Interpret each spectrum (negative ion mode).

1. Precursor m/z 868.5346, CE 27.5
61.9870 8
78.9577 33
168.0422 7
195.1384 20 C12H19O2-
223.1334 15 C13H19O3-
275.2011 9 C18H27O2-
293.2122 94 C18H29O3-
723.4229 13
794.4971 100 C43H73NO10P- (loss of C3H6O2)
795.5007 18
Assignment: Ion formula C46H79NO12P-; adduct and structure open. Estimated probability 0.99.
Chance of each structure for C44H77NO10P [M+CH3COO]-: CCC=CCC(O)C=CC=CCCCCCCCC(=O)OCC(COP(=O)(O)OCC[N+](C)(C)C)OC(=O)CCCCCCCCc1oc(CCC)c(C)c1C 0.30 | CCC=CCC(O)C=CC=CCCCCCCCC(=O)OC(COC(=O)CCCCCCCCc1oc(CCC)c(C)c1C)COP(=O)(O)OCC[N+](C)(C)C 0.25 | something else 0.45

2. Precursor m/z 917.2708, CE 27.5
125.0232 9
151.0027 14
255.0298 16
271.0246 35
300.0273 67 C15H8O7-•
301.0348 61 C15H9O7-
433.0772 100 C20H17O11-
434.0813 10
483.1873 89 C23H31O11-
484.1906 10
Assignment: Ion formula probably C43H49O22-. Estimated probability 0.55.

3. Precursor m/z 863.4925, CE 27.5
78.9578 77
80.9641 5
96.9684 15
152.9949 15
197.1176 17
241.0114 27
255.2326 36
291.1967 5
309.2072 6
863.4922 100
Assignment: Ion formula probably C43H76O15P-.

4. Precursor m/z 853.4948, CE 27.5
61.9870 68
96.9589 93
171.1018 16
211.1335 12 C12H19O3-
229.1437 10
253.0924 22 C9H17O8-
289.1809 100 C18H25O3-
290.1837 9
309.2073 9 C18H29O4-
327.2176 85 C18H31O5-
Assignment: Ion formula probably C45H73O15-. Estimated probability 0.81.

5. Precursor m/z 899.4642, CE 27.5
71.0125 26
109.0647 33
163.1117 19
207.1020 88 C12H15O3-
209.1175 19
225.1127 49 C12H17O4-
293.2121 100 C18H29O3-
397.1348 42 C15H25O12-
415.1450 18 C15H27O13-
899.4637 58 precursor
Assignment: Ion formula probably C45H71O18-. Estimated probability 0.77.

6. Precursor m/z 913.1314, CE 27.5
244.0008 2
271.0246 3
271.9958 2
299.9911 85
300.9986 77
302.0020 5
316.0220 10 C15H8O8-•
433.0409 100 C19H13O12-
434.0445 11
479.0821 10
Assignment: Ion formula probably C40H33O25-. Likely class: Tannins. Estimated probability 0.65.

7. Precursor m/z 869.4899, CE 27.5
61.9870 51
96.9588 22
153.0911 23
171.1017 47
197.1176 16 C11H17O3-
209.1176 76 C12H17O3-
289.1807 19 C18H25O3-
307.1913 100 C18H27O4-
325.2018 42 C18H29O5-
543.2807 27 C27H43O11-
Assignment: Ion formula probably C45H73O16-. Estimated probability 0.90.

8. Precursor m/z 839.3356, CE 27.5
59.0125 29
71.0125 19
94.0286 22
134.0602 31 C6H6N4-•
279.1137 23 C17H15N2O2-
747.2880 23 C38H43N4O12- (loss of C3H8O3)
779.3140 30 C39H47N4O13- (loss of C2H4O2)
807.3090 100 C40H47N4O14- (loss of CH4O)
808.3121 20
839.3352 45 precursor
Assignment: Ion formula probably C41H51N4O15-. Estimated probability 0.78.

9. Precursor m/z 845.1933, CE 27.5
161.0238 7 C9H5O3-
473.0663 22
501.0610 22
502.0691 100
503.0742 26
664.1220 33 C36H24O13-•
665.1293 83 C36H25O13-
666.1343 16
682.1320 12 C36H26O14-•
683.1384 7
Assignment: Ion formula probably C42H37O19-. Estimated probability 0.53.

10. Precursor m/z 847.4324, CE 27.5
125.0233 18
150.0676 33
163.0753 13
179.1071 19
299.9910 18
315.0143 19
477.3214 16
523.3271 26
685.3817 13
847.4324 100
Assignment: Ion formula probably C41H67O18-.

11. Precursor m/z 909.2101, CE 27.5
108.0205 24
145.0285 30
152.0105 37
255.0296 16
271.0244 31
300.0273 66 C15H8O7-•
301.0350 53 C15H9O7-
315.0720 14 C13H15O9-
447.0930 100 C21H19O11-
461.1133 68
Assignment: Ion formula probably C43H41O22-. Estimated probability 0.63.

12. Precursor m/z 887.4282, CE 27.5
71.0125 16
89.0232 12
101.0232 11
195.1385 13 C12H19O2-
197.1175 7
205.1228 11 C13H17O2-
223.1335 100 C13H19O3-
397.1350 25 C15H25O12-
603.2656 15 C28H43O14-
621.2756 18 C28H45O15-
Assignment: Ion formula probably C43H67O19-. Estimated probability 0.85.

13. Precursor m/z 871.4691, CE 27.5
71.0125 15
89.0231 13
96.9589 10
101.0232 10
195.1384 7 C12H19O2-
197.1175 77 C11H17O3-
293.2120 100 C18H29O3-
294.2151 9
397.1347 34 C15H25O12-
415.1452 13 C15H27O13-
Assignment: Ion formula probably C44H71O17-. Estimated probability 0.81.

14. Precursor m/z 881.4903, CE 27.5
71.0125 22
89.0231 19
101.0232 17
113.0233 9
205.1224 9
223.1334 100 C13H19O3-
277.2170 71 C18H29O2-
379.1237 9
397.1346 55 C15H25O12-
415.1452 12 C15H27O13-
Assignment: Ion formula probably C46H73O16-. Estimated probability 0.63.

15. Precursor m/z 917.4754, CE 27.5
71.0125 34
89.0231 19
101.0232 17
171.1018 40
201.1126 36 C10H17O4-
207.1020 20 C12H15O3-
209.1177 27 C12H17O3-
225.1127 45 C12H17O4-
293.2122 100 C18H29O3-
397.1349 40 C15H25O12-
Assignment: Ion formula probably C45H73O19-.

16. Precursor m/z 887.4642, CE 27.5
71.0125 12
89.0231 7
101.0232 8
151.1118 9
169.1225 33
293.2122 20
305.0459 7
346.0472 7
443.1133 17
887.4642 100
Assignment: Ion formula probably C44H71O18-.

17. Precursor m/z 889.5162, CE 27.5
61.9870 9
71.0125 17
89.0232 13
101.0232 12
209.1176 100 C12H17O3-
227.1284 12 C12H19O4-
281.2484 59 C18H33O2-
379.1237 8
397.1346 39 C15H25O12-
415.1452 9 C15H27O13-
Assignment: Ion formula probably C45H77O17-. Estimated probability 0.54.

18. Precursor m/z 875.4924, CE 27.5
61.9871 15
171.1021 12 C9H15O3-
235.0822 16 C9H15O7-
253.0927 51 C9H17O8-
293.2122 100 C18H29O3-
294.2168 12
327.2177 68 C18H31O5-
529.3026 13 C27H45O10-
563.3085 11 C27H47O12-
875.4917 38 precursor
Assignment: Ion formula probably C45H76ClO14-. Estimated probability 0.68.

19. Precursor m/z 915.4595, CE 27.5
71.0125 24
89.0232 17
101.0232 17
113.0232 9
197.1176 51 C11H17O3-
209.1176 73 C12H17O3-
289.1809 22 C18H25O3-
307.1915 25 C18H27O4-
397.1346 21 C15H25O12-
915.4590 100 precursor
Assignment: Ion formula probably C45H71O19-. Estimated probability 0.59.

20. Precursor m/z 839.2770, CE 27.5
161.0234 20
329.0453 83
330.0518 30
347.0558 100 C20H11O6-
348.0629 60
360.0639 14 C21H12O6-•
510.1164 25 C26H22O11-•
511.1237 27 C26H23O11-
676.2158 36 C36H36O13-•
677.2224 31
Assignment: Ion formula probably C42H47O18-. Estimated probability 0.77.

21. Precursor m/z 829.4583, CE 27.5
61.9870 52
71.0125 19
72.9917 19
171.1019 25 C9H15O3-
209.1173 42
223.1333 100 C13H19O3-
253.0924 41 C9H17O8-
300.9987 20
327.2175 91 C18H31O5-
459.2220 19
Assignment: Ion formula probably C42H69O16-. Estimated probability 0.63.

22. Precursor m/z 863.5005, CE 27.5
71.0125 17
89.0231 14
101.0232 12
113.0233 7
209.1176 100 C12H17O3-
227.1283 13 C12H19O4-
255.2326 56 C16H31O2-
379.1241 8 C15H23O11-
397.1347 40 C15H25O12-
415.1455 9 C15H27O13-
Assignment: Ion formula probably C43H75O17-. Estimated probability 0.62.

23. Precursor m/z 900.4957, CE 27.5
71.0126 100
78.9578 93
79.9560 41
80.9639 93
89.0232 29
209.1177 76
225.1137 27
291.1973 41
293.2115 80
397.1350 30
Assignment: Ion formula probably C45H74NO17-.

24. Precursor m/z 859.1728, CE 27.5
93.0334 16
161.0235 92
173.0450 18 C7H9O5-
435.0870 20 C27H15O6-
461.0673 18
479.0775 30 C28H15O8-
523.0671 53 C29H15O10-
679.1096 38 C36H23O14-
697.1190 100 C36H25O15-
698.1240 16
Assignment: Ion formula probably C42H35O20-. Estimated probability 0.67.

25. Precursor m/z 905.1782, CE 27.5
125.0233 49
151.0026 8
169.0133 71
255.0296 19
271.0247 43
289.0716 27 C15H13O6-
300.0273 78 C15H8O7-•
301.0345 37
441.0823 34 C22H17O10-
463.0880 100 C21H19O12-
Assignment: Ion formula probably C43H37O22-. Estimated probability 0.59.

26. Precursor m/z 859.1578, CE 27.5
107.0126 6
121.0285 5
151.0028 26
178.9978 15
218.0211 5
301.0352 100 C15H9O7-
302.0387 9
380.9915 5
477.0672 50 C21H17O13-
478.0696 7
Assignment: Ion formula probably C38H35O23-. Estimated probability 0.76.

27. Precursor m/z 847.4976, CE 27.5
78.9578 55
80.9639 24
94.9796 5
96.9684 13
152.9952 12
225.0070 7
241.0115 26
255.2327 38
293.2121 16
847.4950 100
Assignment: Ion formula C43H76O14P-; adduct and structure open.

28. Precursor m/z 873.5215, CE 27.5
71.0124 3
85.0282 8
101.0232 3
171.1017 24
211.1333 12 C12H19O3-
229.1439 9 C12H21O4-
253.0924 17 C9H17O8-
327.2174 100 C18H31O5-
328.2209 8
563.3068 9 C27H47O12-
Assignment: Ion formula probably C45H77O16-. Estimated probability 0.63.

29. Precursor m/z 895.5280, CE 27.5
71.0125 17
75.0074 18
88.9868 17
89.0231 17
101.0232 13
209.1177 100 C12H17O3-
227.1279 13
255.2326 60 C16H31O2-
379.1248 10 C15H23O11-
397.1348 45 C15H25O12-
Assignment: Ion formula probably C44H79O18-. Estimated probability 0.56.

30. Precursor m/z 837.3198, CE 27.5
59.0125 21
71.0125 10
134.0602 17 C6H6N4-•
201.1027 8 C12H13N2O-
229.0980 9 C13H13N2O2-
301.1189 10 C16H17N2O4-
319.1301 24 C16H19N2O5-
805.2936 100 C40H45N4O14- (loss of CH4O)
806.2973 21
837.3216 27 precursor
Assignment: Likely Ep-PxB-2, COC(=O)C1C(=O)c2c([nH]c(Cc3[nH]c(C=O)c(C)c3CCOC3OC(CO)C(O)C(O)C3O)c2C)C1c1[nH]c(C=C2NC(=O)C(C(O)CO)=C2C)c(C)c1CCC(=O)O or a close isomer (C41H50N4O15, [M-H]-). Likely class: Tetrapyrroles and derivatives. Estimated probability 0.73.
Chance of each structure for C41H50N4O15 [M-H]-: Ep-PxB-2, COC(=O)C1C(=O)c2c([nH]c(Cc3[nH]c(C=O)c(C)c3CCOC3OC(CO)C(O)C(O)C3O)c2C)C1c1[nH]c(C=C2NC(=O)C(C(O)CO)=C2C)c(C)c1CCC(=O)O 0.73 | something else 0.27

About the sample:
Study organism: Carya illinoinensis
Acquired on: Q Exactive
Data set: Reference metabolome of Carya illinoinensis, several tissues, redundant spectra removed
